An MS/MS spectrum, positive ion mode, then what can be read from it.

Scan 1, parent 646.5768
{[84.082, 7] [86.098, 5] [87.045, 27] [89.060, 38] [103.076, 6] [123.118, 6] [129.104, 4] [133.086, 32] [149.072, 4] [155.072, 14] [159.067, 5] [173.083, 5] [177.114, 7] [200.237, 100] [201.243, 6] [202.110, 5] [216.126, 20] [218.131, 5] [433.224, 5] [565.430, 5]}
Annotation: Low-mass fragments fit 103.076 C5H11O2+, 89.060 C4H9O2+. Often a marker: 89.060 (polyethylene glycol unit); isomers are possible. Elutes at 3.5 min.

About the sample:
Source: Homo sapiens
MS platform: Q Exactive
Preparation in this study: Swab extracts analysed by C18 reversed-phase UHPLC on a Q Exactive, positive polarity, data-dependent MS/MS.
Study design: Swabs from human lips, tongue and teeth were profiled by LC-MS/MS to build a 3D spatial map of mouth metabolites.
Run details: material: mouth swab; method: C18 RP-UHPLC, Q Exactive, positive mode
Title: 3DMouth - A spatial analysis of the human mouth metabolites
